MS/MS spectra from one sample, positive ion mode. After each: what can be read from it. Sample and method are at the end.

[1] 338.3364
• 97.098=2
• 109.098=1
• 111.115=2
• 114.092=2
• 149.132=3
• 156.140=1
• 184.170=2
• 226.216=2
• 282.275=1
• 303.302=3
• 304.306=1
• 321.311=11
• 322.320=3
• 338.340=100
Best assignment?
Neutral losses: NH3 to 321.311, H2O + NH3 to 303.302, C4H8 to 282.275. By mass alone: 111.115 C8H15+. No formula scored well. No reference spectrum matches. Retention 8.4 min.

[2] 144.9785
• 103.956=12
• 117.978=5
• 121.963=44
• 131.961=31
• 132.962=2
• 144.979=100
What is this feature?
Reads as inorganic or metal-containing ion. (p = 0.80). Retention 8.4 min.

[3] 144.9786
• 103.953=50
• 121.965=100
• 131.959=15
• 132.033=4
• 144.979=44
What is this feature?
Reads as inorganic or metal-containing ion. A better scan would help confirm this. (p = 0.75). Retention 8.5 min.

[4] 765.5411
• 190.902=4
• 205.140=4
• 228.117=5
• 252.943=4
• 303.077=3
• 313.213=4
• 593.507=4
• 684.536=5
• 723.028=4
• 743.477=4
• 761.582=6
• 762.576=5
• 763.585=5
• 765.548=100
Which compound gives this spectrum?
Best ion formula, uncertain: C42H79NaO8P+. This ion alone may not settle the call. Retention 8.6 min.

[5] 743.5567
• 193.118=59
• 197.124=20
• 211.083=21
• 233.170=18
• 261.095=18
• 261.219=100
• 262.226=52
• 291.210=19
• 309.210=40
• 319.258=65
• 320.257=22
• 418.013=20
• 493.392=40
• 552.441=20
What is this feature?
Best ion formula, uncertain: C42H80O8P+. This ion alone may not settle the call. Retention 8.7 min.

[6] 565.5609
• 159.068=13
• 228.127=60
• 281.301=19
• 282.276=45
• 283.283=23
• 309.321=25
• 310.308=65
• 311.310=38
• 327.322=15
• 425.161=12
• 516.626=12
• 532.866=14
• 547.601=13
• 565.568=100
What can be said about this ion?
The ion is C36H73N2O2+. A better scan would help confirm this. Retention 8.7 min.

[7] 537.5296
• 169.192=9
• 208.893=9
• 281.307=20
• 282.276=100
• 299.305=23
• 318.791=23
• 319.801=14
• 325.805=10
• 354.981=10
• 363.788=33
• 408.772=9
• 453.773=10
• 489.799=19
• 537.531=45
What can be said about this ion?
[M+H]+ of C34H68N2O2; a weak lead is N-[2-(hexadecanoylamino)ethyl]hexadecanamide, CCCCCCCCCCCCCCCC(=O)NCCNC(=O)CCCCCCCCCCCCCCC or something close to it. Class: Fatty Acyls. A better scan would help confirm this. (p = 0.56). Retention 8.8 min.
Assigned peaks: 537.531: C34H69N2O2+ precursor; 299.305: C18H39N2O+; 282.276: C18H36NO+
Structure candidates for C34H68N2O2 [M+H]+, most likely first: N-[2-(hexadecanoylamino)ethyl]hexadecanamide, CCCCCCCCCCCCCCCC(=O)NCCNC(=O)CCCCCCCCCCCCCCC, p=0.56; none of these, p=0.44

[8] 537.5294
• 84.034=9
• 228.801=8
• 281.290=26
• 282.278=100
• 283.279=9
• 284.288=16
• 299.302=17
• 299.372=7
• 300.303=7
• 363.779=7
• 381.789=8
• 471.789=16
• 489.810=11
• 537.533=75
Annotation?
[M+H]+ of C34H68N2O2; a weak lead is N-[2-(hexadecanoylamino)ethyl]hexadecanamide, CCCCCCCCCCCCCCCC(=O)NCCNC(=O)CCCCCCCCCCCCCCC or something close to it. Class: Fatty Acyls. A better scan would help confirm this. (p = 0.61). Retention 8.8 min.
Assigned peaks: 537.533: C34H69N2O2+ precursor; 299.302: C18H39N2O+; 282.278: C18H36NO+
Structure candidates for C34H68N2O2 [M+H]+, most likely first: N-[2-(hexadecanoylamino)ethyl]hexadecanamide, CCCCCCCCCCCCCCCC(=O)NCCNC(=O)CCCCCCCCCCCCCCC, p=0.61; none of these, p=0.39

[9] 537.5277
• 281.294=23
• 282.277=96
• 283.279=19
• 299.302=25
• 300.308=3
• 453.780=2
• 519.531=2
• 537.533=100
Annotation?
[M+H]+ of C34H68N2O2; a weak lead is N-[2-(hexadecanoylamino)ethyl]hexadecanamide, CCCCCCCCCCCCCCCC(=O)NCCNC(=O)CCCCCCCCCCCCCCC or something close to it. Class: Fatty Acyls. (p = 0.64). Retention 8.8 min.
Assigned peaks: 537.533: C34H69N2O2+ precursor; 299.302: C18H39N2O+; 282.277: C18H36NO+; 281.294: C18H37N2+
Structure candidates for C34H68N2O2 [M+H]+, most likely first: N-[2-(hexadecanoylamino)ethyl]hexadecanamide, CCCCCCCCCCCCCCCC(=O)NCCNC(=O)CCCCCCCCCCCCCCC, p=0.64; none of these, p=0.36

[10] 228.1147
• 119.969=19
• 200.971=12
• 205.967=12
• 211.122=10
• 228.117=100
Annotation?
Best ion formula, uncertain: C12H19ClNO+. Retention 8.8 min.

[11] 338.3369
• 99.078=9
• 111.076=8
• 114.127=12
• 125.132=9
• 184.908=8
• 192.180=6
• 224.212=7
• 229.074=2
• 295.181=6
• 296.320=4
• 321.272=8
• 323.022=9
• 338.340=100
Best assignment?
By mass alone: 125.132 C9H17+, 114.127 C7H16N+. No formula scored well. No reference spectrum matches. Retention 8.9 min.

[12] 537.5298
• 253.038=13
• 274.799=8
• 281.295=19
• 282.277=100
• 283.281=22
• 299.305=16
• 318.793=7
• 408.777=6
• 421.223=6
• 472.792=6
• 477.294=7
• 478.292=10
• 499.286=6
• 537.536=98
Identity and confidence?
[M+H]+ of C34H68N2O2; a weak lead is N-[2-(hexadecanoylamino)ethyl]hexadecanamide, CCCCCCCCCCCCCCCC(=O)NCCNC(=O)CCCCCCCCCCCCCCC or something close to it. Class: Fatty Acyls. A better scan would help confirm this. (p = 0.61). Retention 8.9 min.
Assigned peaks: 537.536: C34H69N2O2+ precursor; 299.305: C18H39N2O+; 282.277: C18H36NO+; 281.295: C18H37N2+
Structure candidates for C34H68N2O2 [M+H]+, most likely first: N-[2-(hexadecanoylamino)ethyl]hexadecanamide, CCCCCCCCCCCCCCCC(=O)NCCNC(=O)CCCCCCCCCCCCCCC, p=0.61; none of these, p=0.39

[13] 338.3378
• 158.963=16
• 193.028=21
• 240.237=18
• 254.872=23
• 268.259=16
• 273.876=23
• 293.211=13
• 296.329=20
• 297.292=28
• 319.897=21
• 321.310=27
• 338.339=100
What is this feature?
Best ion formula, uncertain: C22H44NO+. A better scan would help confirm this. Retention 8.9 min.

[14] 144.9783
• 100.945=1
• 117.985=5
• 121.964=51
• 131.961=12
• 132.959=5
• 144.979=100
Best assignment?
Reads as inorganic or metal-containing ion. A better scan would help confirm this. (p = 0.78). Retention 9.0 min.

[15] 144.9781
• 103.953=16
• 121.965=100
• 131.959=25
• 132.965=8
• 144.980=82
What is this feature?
Reads as inorganic or metal-containing ion. (p = 0.80). Retention 9.0 min.

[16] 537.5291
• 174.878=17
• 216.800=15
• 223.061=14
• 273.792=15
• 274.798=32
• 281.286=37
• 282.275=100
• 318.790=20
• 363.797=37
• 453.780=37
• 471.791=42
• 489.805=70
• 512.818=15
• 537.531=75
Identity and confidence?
Best ion formula, uncertain: C34H69N2O2+. A better scan would help confirm this. Some main peaks are unassigned, so the spectrum may be mixed. Retention 9.1 min.

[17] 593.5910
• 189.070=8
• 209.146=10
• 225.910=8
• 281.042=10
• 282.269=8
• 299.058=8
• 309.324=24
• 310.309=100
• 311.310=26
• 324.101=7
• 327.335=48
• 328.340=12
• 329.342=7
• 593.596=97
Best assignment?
[M+H]+ of C38H76N2O2; a weak lead is CCCCCCCCCCCCCCCCCC(=O)NCCNC(=O)CCCCCCCCCCCCCCCCC or something close to it. A better scan would help confirm this. (p = 0.53). Retention 9.4 min.
Assigned peaks: 593.596: C38H77N2O2+ precursor; 327.335: C20H43N2O+; 310.309: C20H40NO+; 309.324: C20H41N2+
Structure candidates for C38H76N2O2 [M+H]+, most likely first: CCCCCCCCCCCCCCCCCC(=O)NCCNC(=O)CCCCCCCCCCCCCCCCC, p=0.53; none of these, p=0.47

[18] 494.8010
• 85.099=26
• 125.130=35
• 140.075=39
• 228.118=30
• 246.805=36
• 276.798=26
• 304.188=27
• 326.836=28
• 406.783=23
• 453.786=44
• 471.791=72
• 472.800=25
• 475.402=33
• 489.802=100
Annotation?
By mass alone: 85.099 C6H13+. No formula scored well. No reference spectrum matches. Retention 9.4 min.

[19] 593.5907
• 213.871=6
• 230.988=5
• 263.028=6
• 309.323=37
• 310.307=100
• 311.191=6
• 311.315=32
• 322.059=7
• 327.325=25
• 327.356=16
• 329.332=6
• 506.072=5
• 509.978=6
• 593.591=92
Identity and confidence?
[M+H]+ of C38H76N2O2; a weak lead is CCCCCCCCCCCCCCCCCC(=O)NCCNC(=O)CCCCCCCCCCCCCCCCC or something close to it. (p = 0.62). Retention 9.4 min.
Assigned peaks: 593.591: C38H77N2O2+ precursor; 327.325: C21H43O2+; 310.307: C20H40NO+; 309.323: C20H41N2+
Structure candidates for C38H76N2O2 [M+H]+, most likely first: CCCCCCCCCCCCCCCCCC(=O)NCCNC(=O)CCCCCCCCCCCCCCCCC, p=0.62; N-(2-aminoethyl)-N-octadecanoyloctadecanamide, CCCCCCCCCCCCCCCCCC(=O)N(CCN)C(=O)CCCCCCCCCCCCCCCCC, p=0.04; none of these, p=0.34

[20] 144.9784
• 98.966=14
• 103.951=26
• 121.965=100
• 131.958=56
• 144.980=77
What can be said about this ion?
Reads as inorganic or metal-containing ion. (p = 0.80). Retention 9.6 min.

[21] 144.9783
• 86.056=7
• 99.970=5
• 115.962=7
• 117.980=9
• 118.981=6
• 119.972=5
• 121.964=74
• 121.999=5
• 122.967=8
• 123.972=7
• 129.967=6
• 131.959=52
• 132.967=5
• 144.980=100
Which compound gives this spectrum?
Reads as inorganic or metal-containing ion. (p = 0.80). Retention 9.6 min.

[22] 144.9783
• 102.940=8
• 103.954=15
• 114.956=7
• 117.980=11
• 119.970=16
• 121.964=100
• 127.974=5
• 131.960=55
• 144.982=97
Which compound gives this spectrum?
Reads as inorganic or metal-containing ion. A better scan would help confirm this. (p = 0.78). Retention 9.6 min.

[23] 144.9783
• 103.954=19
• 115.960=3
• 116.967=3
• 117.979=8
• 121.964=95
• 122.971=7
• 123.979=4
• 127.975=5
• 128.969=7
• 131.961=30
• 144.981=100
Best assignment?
Reads as inorganic or metal-containing ion. (p = 0.80). Retention 9.6 min.

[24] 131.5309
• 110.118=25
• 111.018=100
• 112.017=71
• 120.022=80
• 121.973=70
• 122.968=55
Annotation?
Reads as inorganic or metal-containing ion. A better scan would help confirm this. (p = 0.65). Retention 9.6 min.

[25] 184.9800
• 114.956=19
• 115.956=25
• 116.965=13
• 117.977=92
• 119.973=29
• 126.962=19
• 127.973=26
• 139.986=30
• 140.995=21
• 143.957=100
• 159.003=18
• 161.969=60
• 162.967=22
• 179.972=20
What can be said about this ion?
Reads as inorganic or metal-containing ion. (p = 0.80). Retention 9.8 min.

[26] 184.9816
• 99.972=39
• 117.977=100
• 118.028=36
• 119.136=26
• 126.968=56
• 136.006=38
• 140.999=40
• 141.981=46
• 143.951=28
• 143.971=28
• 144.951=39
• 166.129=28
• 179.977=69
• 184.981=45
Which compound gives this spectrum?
Reads as inorganic or metal-containing ion. A better scan would help confirm this. (p = 0.78). Retention 9.9 min.

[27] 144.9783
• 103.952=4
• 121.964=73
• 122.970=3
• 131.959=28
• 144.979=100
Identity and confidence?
Reads as inorganic or metal-containing ion. (p = 0.80). Retention 9.9 min.

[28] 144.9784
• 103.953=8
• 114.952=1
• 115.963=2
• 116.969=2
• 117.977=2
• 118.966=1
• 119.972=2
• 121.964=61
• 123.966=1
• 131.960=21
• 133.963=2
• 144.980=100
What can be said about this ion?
Reads as inorganic or metal-containing ion. (p = 0.80). Retention 10.0 min.

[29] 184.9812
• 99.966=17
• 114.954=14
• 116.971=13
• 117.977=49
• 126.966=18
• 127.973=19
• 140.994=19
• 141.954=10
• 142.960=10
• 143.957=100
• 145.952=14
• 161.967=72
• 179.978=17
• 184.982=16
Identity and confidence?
Reads as inorganic or metal-containing ion. (p = 0.80). Retention 10.0 min.

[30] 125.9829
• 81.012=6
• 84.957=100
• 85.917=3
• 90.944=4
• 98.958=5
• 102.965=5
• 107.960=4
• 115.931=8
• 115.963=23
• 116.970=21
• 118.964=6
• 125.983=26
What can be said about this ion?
Reads as inorganic or metal-containing ion. (p = 0.80). Retention 10.0 min.

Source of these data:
Organism or sample type: Homo sapiens
Instrument: maXis
Preparation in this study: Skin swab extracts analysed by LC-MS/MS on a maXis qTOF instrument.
Material: skin swab extract
Data set: skin swabs
Accession: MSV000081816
